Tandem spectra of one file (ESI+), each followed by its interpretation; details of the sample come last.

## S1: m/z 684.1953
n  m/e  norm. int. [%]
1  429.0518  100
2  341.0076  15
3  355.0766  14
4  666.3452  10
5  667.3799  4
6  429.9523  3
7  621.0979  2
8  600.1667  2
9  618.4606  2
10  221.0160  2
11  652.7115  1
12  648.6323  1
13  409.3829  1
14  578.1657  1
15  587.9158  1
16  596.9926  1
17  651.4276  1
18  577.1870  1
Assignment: Reads as siloxane background ion. A better scan would help confirm this. Elutes at 4.1 min.

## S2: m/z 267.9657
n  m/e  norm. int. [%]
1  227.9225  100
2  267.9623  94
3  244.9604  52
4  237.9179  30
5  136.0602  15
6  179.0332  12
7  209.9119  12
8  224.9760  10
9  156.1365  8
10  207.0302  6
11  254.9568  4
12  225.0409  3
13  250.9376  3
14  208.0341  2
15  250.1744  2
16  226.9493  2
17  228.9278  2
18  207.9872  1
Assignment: Reads as inorganic or metal-containing ion. Elutes at 4.1 min.

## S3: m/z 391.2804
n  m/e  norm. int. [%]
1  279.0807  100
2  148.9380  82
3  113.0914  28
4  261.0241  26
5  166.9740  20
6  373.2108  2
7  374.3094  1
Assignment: Best ion formula, uncertain: C24H39O4+. Much of the strong signal is not assigned to this ion. Elutes at 4.2 min.

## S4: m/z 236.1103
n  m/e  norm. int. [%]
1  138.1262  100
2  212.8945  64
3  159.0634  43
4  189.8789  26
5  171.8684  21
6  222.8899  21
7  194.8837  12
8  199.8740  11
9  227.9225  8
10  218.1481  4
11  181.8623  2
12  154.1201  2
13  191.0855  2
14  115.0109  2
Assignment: By mass alone: 159.0634 C7H11O4+, 138.1262 C9H16N+. No formula scored well. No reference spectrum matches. Elutes at 4.2 min.

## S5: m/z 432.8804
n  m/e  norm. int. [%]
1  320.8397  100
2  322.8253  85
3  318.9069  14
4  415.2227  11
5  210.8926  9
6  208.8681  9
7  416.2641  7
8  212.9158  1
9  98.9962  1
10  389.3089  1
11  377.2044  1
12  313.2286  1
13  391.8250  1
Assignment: Reads as inorganic or metal-containing ion. A better scan would help confirm this. Elutes at 4.3 min.

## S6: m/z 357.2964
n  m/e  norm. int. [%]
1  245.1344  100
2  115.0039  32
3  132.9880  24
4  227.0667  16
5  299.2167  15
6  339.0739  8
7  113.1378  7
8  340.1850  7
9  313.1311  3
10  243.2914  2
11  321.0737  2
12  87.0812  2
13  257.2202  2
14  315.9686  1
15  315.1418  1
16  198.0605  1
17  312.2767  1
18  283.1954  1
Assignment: Best ion formula, uncertain: C21H41O4+. A better scan would help confirm this. Much of the strong signal is not assigned to this ion. Elutes at 4.5 min.

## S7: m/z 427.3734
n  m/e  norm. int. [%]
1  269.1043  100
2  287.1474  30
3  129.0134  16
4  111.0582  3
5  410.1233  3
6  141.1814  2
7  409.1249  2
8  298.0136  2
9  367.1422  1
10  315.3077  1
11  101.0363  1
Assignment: The ion is C26H51O4+. A better scan would help confirm this. Much of the strong signal is not assigned to this ion. Elutes at 4.5 min.

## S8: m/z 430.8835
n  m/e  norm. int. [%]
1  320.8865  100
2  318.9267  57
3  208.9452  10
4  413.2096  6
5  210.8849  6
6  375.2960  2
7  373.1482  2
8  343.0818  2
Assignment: Reads as inorganic or metal-containing ion. A better scan would help confirm this. Elutes at 4.6 min.

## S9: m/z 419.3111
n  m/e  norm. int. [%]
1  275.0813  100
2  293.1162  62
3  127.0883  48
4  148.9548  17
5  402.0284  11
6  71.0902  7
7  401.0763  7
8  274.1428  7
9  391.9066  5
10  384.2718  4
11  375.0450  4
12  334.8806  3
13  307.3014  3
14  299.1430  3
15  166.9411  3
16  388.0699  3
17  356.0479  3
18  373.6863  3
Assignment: Best ion formula, uncertain: C26H43O4+. A better scan would help confirm this. Much of the strong signal is not assigned to this ion. Elutes at 4.6 min.

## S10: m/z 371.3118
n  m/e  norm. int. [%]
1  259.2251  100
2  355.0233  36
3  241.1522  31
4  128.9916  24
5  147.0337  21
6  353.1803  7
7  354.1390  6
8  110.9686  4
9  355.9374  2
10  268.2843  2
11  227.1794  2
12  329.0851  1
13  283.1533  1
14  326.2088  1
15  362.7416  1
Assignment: Best ion formula, uncertain: C22H43O4+. Much of the strong signal is not assigned to this ion. Elutes at 4.6 min.

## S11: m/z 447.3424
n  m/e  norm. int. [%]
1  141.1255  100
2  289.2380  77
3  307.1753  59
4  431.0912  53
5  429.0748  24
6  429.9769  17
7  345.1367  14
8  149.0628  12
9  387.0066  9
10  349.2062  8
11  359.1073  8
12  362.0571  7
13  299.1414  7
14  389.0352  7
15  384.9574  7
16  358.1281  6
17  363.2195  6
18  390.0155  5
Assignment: Ion C28H47O4+, likely [M+H]+ of C28H46O4; structure open. Much of the strong signal is not assigned to this ion. Elutes at 4.7 min.

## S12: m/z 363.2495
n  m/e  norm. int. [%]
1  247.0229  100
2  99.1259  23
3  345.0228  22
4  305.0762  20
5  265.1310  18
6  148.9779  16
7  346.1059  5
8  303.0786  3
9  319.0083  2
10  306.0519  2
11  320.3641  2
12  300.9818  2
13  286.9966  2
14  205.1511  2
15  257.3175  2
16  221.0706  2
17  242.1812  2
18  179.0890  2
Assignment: Best ion formula, uncertain: C22H35O4+. Much of the strong signal is not assigned to this ion. Elutes at 4.7 min.

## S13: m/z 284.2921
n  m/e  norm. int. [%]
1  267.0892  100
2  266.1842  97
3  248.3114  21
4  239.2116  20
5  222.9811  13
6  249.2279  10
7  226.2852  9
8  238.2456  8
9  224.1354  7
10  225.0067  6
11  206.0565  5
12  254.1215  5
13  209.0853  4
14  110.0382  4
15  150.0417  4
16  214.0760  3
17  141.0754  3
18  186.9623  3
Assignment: Best ion formula, uncertain: C18H38NO+. Much of the strong signal is not assigned to this ion. Elutes at 4.8 min.

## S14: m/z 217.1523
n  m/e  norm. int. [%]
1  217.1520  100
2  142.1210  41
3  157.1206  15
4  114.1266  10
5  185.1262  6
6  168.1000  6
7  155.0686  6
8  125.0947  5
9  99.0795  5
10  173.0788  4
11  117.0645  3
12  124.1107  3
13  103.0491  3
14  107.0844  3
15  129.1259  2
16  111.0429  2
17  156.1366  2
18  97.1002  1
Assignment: Best ion formula, uncertain: C10H21N2O3+. Elutes at 4.8 min.
Annotated peaks: 99.0795 C6H11O+; 103.0491 C3H7N2O2+; 107.0844 C8H11+; 111.0429 C6H7O2+; 114.1266 C7H16N+; 117.0645 C4H9N2O2+; 124.1107 C8H14N+; 125.0947 C8H13O+; 129.1259 C8H17O+; 142.1210 C8H16NO+; 156.1366 C9H18NO+; 157.1206 C9H17O2+; 168.1000 C9H14NO2+; 185.1262 C9H17N2O2+; 217.1520 C10H21N2O3+ (precursor)

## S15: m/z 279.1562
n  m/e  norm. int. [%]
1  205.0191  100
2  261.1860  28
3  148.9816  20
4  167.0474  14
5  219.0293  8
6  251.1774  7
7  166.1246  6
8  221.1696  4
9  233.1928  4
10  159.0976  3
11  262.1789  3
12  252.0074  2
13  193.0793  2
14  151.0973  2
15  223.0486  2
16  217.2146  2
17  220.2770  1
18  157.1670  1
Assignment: The ion is C16H23O4+. A better scan would help confirm this. Much of the strong signal is not assigned to this ion. Elutes at 4.9 min.

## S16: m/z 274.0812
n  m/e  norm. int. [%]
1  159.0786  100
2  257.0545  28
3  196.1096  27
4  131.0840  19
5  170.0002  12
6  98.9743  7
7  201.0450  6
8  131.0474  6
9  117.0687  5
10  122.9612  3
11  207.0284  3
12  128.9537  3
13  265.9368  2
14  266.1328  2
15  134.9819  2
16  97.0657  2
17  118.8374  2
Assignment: Best ion formula, uncertain: C11H17NO5P+. Elutes at 5.0 min.
Annotated peaks: 117.0687 C9H9+; 131.0474 C9H7O+; 131.0840 C10H11+; 257.0545 C11H14O5P+

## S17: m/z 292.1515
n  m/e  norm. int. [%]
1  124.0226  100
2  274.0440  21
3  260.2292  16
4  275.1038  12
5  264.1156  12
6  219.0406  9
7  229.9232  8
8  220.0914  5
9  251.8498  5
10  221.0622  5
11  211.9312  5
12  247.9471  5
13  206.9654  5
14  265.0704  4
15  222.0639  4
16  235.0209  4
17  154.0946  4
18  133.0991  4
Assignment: Best ion formula, uncertain: C16H22NO4+. Much of the strong signal is not assigned to this ion. Elutes at 5.0 min.

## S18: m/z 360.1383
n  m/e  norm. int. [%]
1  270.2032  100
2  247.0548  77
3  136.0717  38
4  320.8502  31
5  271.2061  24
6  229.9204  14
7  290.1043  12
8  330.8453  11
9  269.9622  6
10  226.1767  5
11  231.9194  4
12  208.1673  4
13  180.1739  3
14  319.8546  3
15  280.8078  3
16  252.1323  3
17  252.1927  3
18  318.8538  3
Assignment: Best ion formula, uncertain: C17H23NNaO6+. A better scan would help confirm this. Much of the strong signal is not assigned to this ion. Elutes at 5.0 min.

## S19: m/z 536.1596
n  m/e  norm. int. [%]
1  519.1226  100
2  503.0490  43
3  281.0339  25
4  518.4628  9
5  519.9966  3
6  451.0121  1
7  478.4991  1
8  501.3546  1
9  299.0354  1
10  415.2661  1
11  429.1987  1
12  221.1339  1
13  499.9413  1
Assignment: Reads as siloxane background ion. A better scan would help confirm this. Elutes at 5.1 min.

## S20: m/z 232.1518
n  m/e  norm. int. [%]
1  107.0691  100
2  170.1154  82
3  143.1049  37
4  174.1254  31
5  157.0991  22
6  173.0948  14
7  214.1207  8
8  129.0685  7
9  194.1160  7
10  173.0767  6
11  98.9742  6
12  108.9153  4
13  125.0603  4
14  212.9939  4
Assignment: Formula candidates: C11H22NO4+ (score 0.75, explains 52%). If C11H22NO4+: fragment formulas: 170.1154 C9H16NO2+, 143.1049 C8H15O2+, 129.0685 C10H9+, 107.0691 C4H11O3+. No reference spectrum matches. Elutes at 5.1 min.

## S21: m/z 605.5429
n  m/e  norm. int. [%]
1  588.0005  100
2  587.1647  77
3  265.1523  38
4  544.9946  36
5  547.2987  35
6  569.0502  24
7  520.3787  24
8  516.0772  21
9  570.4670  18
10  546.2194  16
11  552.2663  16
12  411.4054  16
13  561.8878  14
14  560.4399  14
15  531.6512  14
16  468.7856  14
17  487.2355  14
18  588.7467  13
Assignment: The ion is C39H73O4+. A better scan would help confirm this. Much of the strong signal is not assigned to this ion. Elutes at 5.2 min.

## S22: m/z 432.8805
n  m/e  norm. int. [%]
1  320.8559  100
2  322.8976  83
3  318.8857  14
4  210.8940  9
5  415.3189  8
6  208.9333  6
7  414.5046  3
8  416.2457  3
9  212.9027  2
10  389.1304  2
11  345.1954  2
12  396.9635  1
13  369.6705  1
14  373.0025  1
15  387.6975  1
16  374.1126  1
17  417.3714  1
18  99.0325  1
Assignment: Reads as inorganic or metal-containing ion. A better scan would help confirm this. Elutes at 5.3 min.

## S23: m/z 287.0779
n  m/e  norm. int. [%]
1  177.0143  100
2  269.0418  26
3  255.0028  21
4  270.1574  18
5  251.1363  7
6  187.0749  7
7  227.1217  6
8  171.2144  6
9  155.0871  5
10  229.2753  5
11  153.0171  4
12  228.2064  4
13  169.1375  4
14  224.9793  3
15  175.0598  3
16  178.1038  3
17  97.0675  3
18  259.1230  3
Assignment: Best ion formula, uncertain: C9H21O6P2+. A better scan would help confirm this. Much of the strong signal is not assigned to this ion. Elutes at 5.4 min.

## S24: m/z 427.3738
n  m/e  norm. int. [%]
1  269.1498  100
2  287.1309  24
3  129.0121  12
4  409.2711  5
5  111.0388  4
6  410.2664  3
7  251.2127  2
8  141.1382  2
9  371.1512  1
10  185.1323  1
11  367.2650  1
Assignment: The ion is C26H51O4+. A better scan would help confirm this. Much of the strong signal is not assigned to this ion. Elutes at 5.5 min.

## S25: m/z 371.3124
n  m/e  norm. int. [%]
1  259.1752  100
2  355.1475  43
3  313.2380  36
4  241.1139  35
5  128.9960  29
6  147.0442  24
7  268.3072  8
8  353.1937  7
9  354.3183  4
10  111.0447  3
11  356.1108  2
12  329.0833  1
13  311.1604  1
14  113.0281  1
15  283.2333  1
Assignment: The ion is C22H43O4+. A better scan would help confirm this. Much of the strong signal is not assigned to this ion. Elutes at 5.6 min.

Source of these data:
Sample origin: Homo sapiens
Acquired on: LTQ Orbitrap Velos
Study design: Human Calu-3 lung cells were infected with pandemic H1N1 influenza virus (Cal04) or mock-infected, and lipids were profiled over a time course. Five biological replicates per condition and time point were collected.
Material: cultured lung cells, lipid extract
Strain: Calu-3
Time: 12 h
Extract: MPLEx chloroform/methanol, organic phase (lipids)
Treatment: pandemic H1N1 influenza virus (Cal04)
Method: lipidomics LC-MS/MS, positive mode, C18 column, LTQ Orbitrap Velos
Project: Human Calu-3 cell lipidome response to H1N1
Tags: omics, lipidomics, H7N9
Repository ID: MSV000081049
